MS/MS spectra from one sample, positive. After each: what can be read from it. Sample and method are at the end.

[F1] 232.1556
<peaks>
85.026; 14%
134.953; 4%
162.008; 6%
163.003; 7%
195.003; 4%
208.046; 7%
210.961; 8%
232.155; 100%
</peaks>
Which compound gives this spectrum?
Composition C11H22NO4+; not identified further. A better scan would help confirm this. Retention time: 1.8 min.

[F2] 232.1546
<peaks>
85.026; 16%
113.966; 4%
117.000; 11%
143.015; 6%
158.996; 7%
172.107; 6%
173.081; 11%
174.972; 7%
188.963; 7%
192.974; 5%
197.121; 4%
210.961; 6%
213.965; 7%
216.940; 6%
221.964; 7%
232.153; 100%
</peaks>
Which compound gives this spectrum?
Composition C11H22NO4+; not identified further. A better scan would help confirm this. Retention time: 1.8 min.

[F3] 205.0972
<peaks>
118.066; 13%
132.081; 7% <C9H10N+ from *Cc1c[nH]c2ccccc12>
144.081; 8% <C10H10N+ (CH3NO2 lost)>
146.059; 29% <C9H8NO+ (C2H5NO lost)>
170.055; 5%
181.990; 5%
188.071; 100% <C11H10NO2+ (NH3 lost)>
189.072; 9%
205.095; 34% <C11H13N2O2+ (precursor)>
</peaks>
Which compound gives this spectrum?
[M+H]+ of C11H12N2O2, probably Tryptophan, NC(Cc1c[nH]c2ccccc12)C(=O)O. Likely class: Indoles and derivatives. A better scan would help confirm this. (p = 0.86). Retention time: 1.9 min.
Ranked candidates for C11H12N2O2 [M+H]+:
  Tryptophan, NC(Cc1c[nH]c2ccccc12)C(=O)O 86%
  other 14%

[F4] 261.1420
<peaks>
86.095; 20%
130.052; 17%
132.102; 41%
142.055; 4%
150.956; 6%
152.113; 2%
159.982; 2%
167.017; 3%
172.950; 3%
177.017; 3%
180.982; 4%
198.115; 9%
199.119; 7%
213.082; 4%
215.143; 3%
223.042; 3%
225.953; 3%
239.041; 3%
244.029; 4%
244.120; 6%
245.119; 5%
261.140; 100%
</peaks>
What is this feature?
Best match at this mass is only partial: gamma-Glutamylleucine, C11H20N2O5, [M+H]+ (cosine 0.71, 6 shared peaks). Retention time: 1.9 min.

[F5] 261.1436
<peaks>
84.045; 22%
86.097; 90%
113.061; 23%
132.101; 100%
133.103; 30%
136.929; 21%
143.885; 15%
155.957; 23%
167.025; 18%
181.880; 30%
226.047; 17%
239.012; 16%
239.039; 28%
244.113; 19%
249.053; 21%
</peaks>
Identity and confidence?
Ion C11H21N2O5+, likely [M+H]+ of C11H20N2O5; structure open. Retention time: 1.9 min.

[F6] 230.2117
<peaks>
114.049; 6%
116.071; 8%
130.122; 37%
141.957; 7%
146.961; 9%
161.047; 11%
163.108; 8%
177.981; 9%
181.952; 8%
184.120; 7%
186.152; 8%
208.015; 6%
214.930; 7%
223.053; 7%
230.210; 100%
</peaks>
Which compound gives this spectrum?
Ion C13H28NO2+, likely [M+H]+ of C13H27NO2; structure open. Retention time: 1.9 min.

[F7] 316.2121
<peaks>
79.053; 4% <C6H7+>
85.067; 5%
119.003; 3%
119.081; 3%
123.121; 2%
149.060; 3%
159.067; 9% <C10H9NO+•>
162.097; 2%
176.090; 14% <C7H14NO4+ (C9H16O lost)>
205.015; 3%
214.986; 3%
216.123; 38% <C10H18NO4+ (C6H12O lost)>
217.131; 12%
220.012; 3%
228.058; 3%
237.011; 3%
240.984; 3%
255.104; 2%
255.238; 3%
291.022; 3%
305.222; 3%
316.212; 100% <C16H30NO5+ (precursor)>
</peaks>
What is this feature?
Ion C16H30NO5+, likely [M+H]+ of C16H29NO5; structure open. (p = 0.71). Retention time: 2.0 min.
Ranked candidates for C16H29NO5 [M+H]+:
  COC(=O)CCC(=O)OCCN1C(C)(C)CC(O)CC1(C)C 21%
  C=C(CC(=O)OC)OOCCN1C(C)(C)CC(O)CC1(C)C 14%
  other 65%

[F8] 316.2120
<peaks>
84.079; 1%
99.043; 1% <C5H7O2+>
105.035; 1%
109.029; 1% <C6H5O2+>
144.064; 1%
159.063; 4%
176.091; 4% <C7H14NO4+ (C9H16O lost)>
177.095; 1%
184.170; 1% <C11H22NO+ (C5H8O4 lost)>
189.041; 1%
191.013; 1%
216.124; 18% <C10H18NO4+ (C6H12O lost)>
217.123; 4% <C14H17O2+ (C2H13NO3 lost)>
218.136; 1%
242.961; 1%
260.152; 1%
289.194; 1%
293.240; 1%
316.212; 100% <C16H30NO5+ (precursor)>
</peaks>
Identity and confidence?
Ion C16H30NO5+, likely [M+H]+ of C16H29NO5; structure open. A better scan would help confirm this. (p = 0.73). Retention time: 2.0 min.
Ranked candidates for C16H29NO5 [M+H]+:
  COC(=O)CCC(=O)OCCN1C(C)(C)CC(O)CC1(C)C 27%
  C=C(CC(=O)OC)OOCCN1C(C)(C)CC(O)CC1(C)C 11%
  COC(=O)CCC(=O)OCCN1C(C)(C)CCC(O)C1(C)C 3%
  other 59%

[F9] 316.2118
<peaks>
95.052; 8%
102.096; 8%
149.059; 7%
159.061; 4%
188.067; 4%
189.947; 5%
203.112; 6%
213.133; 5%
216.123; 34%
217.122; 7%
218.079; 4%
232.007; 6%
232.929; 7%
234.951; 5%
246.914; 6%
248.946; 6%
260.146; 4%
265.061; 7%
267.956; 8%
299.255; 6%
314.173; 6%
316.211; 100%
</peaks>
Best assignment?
Best ion formula, uncertain: C16H30NO5+. A better scan would help confirm this. Retention time: 2.0 min.

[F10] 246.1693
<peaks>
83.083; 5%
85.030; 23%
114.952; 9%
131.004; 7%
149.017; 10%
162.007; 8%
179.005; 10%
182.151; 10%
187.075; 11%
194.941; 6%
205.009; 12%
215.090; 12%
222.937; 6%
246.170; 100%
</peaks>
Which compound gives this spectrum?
Best ion formula, uncertain: C12H24NO4+. Retention time: 2.0 min.

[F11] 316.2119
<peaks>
81.070; 1% <C6H9+>
84.080; 1% <C5H10N+>
85.060; 1%
102.091; 16% <C5H12NO+>
115.040; 2% <C5H7O3+>
123.116; 10% <C9H15+ (C7H15NO5 lost)>
128.106; 1% <C7H14NO+ (C9H16O4 lost)>
130.163; 1%
133.039; 1%
149.064; 1%
167.112; 1%
184.168; 2% <C11H22NO+ (C5H8O4 lost)>
205.012; 1%
216.121; 1% <C10H18NO4+ (C6H12O lost)>
273.150; 1%
280.307; 1%
284.852; 1%
303.380; 1%
304.023; 1%
306.804; 1%
313.986; 1%
316.213; 100% <C16H30NO5+ (precursor)>
</peaks>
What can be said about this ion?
Ion C16H30NO5+, likely [M+H]+ of C16H29NO5; structure open. (p = 0.85). Retention time: 2.0 min.
Ranked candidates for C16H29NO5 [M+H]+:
  COC(=O)CCC(=O)OCCN1C(C)(C)CC(O)CC1(C)C 11%
  CC1(C)CC(OC(=O)CCCC(=O)O)CC(C)(C)N1CCO (in silico) 3%
  COC(=O)CCC(=O)OC1CC(C)(C)N(CCO)C(C)(C)C1 (in silico) 3%
  other 83%

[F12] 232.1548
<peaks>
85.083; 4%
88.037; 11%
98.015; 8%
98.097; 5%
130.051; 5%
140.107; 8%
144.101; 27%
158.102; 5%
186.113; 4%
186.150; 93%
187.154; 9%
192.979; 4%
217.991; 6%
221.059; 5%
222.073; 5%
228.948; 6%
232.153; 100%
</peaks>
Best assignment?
Composition C11H22NO4+; not identified further. A better scan would help confirm this. Retention time: 2.0 min.

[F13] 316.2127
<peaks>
84.079; 2% <C5H10N+>
86.108; 2%
102.091; 29% <C5H12NO+>
116.041; 2%
123.116; 8% <C9H15+ (C7H15NO5 lost)>
124.107; 2%
128.102; 2%
140.068; 2%
149.060; 3% <C9H9O2+ (C7H21NO3 lost)>
169.068; 2%
173.120; 2%
189.044; 3%
224.022; 2%
228.976; 3%
255.153; 2%
270.908; 2%
291.910; 2%
293.898; 2%
298.032; 2%
299.042; 2%
301.147; 2%
316.211; 100% <C16H30NO5+ (precursor)>
</peaks>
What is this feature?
Best ion formula, uncertain: C16H30NO5+. A better scan would help confirm this. (p = 0.73). Retention time: 2.1 min.
Ranked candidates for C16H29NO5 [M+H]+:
  COC(=O)CCC(=O)OCCN1C(C)(C)CC(O)CC1(C)C 24%
  C=C(CC(=O)OC)OOCCN1C(C)(C)CC(O)CC1(C)C 9%
  other 67%

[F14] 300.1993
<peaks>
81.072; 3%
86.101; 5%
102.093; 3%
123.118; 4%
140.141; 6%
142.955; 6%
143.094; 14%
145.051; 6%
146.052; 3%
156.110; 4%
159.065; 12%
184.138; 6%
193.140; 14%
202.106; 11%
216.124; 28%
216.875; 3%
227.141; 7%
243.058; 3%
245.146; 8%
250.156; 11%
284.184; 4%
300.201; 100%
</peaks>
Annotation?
Best ion formula, uncertain: C12H30NO7+. The call may need more than this one scan. Retention time: 2.1 min.

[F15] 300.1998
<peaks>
81.070; 2% <C6H9+>
85.067; 1%
99.044; 1% <C5H7O2+>
102.091; 14%
115.038; 2% <C5H7O3+ (C7H23NO4 lost)>
123.117; 14% <C9H15+ (C3H15NO7 lost)>
124.120; 2%
143.094; 2%
145.050; 2% <C6H9O4+ (C6H21NO3 lost)>
151.888; 1%
159.065; 10% <C7H11O4+ (C5H19NO3 lost)>
193.138; 33%
202.107; 10% <C9H16NO4+ (C3H14O3 lost)>
216.124; 8%
245.142; 3%
271.180; 2%
293.892; 2%
296.089; 1%
300.199; 100% <C12H30NO7+ (precursor)>
</peaks>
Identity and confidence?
Best ion formula, uncertain: C12H30NO7+. The call may need more than this one scan. (p = 0.56). Retention time: 2.1 min.

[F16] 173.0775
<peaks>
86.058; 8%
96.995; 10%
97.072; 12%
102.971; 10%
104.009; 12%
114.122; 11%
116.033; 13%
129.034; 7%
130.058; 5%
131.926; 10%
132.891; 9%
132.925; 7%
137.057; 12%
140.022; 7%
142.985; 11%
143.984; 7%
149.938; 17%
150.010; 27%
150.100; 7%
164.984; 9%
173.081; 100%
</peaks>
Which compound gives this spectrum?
Losses from the precursor: 2 H2O to 137.057. Retention time: 2.1 min.

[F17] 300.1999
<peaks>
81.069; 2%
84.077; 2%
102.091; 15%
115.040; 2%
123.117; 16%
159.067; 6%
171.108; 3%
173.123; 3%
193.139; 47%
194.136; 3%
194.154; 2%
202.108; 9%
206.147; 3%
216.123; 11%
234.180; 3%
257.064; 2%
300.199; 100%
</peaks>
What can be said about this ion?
Best ion formula, uncertain: C12H30NO7+. The call may need more than this one scan. Retention time: 2.1 min.

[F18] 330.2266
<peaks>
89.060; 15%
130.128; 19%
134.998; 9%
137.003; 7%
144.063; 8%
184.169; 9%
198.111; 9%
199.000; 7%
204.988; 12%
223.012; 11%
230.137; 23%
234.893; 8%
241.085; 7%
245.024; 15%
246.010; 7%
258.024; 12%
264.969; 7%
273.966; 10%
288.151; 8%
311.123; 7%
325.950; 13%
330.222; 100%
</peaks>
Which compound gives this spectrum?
Losses from the precursor: C6H10O4 to 184.169. Retention time: 2.1 min.

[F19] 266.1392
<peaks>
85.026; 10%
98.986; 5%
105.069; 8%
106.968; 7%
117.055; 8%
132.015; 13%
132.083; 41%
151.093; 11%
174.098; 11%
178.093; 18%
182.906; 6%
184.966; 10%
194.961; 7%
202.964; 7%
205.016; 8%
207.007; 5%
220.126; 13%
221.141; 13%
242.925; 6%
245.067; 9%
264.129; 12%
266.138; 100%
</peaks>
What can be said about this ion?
Best ion formula, uncertain: C14H20NO4+. A better scan would help confirm this. Retention time: 2.1 min.

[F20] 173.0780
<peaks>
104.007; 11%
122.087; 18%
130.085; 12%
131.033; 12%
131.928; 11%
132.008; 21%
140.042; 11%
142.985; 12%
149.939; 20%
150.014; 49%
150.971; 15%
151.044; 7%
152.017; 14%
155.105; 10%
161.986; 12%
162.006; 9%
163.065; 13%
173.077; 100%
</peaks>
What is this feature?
Best ion formula, uncertain: C6H14NaO4+. This ion alone may not settle the call. Much of the strong signal is not assigned to this ion. Retention time: 2.1 min.

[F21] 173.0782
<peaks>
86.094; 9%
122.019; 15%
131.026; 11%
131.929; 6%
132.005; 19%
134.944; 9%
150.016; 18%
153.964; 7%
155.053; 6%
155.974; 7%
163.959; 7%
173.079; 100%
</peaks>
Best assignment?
Best ion formula, uncertain: C6H14NaO4+. This ion alone may not settle the call. Retention time: 2.2 min.

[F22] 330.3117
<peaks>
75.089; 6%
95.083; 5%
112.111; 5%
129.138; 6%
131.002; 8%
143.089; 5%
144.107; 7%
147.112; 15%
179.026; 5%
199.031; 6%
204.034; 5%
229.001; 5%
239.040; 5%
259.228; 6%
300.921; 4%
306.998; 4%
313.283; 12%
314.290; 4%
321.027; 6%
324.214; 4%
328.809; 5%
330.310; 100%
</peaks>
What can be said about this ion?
Losses from the precursor: NH3 to 313.283. Retention time: 2.3 min.

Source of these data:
Source: Mus musculus
Instrument: maXis
Health: autism spectrum disorder model
Dataset: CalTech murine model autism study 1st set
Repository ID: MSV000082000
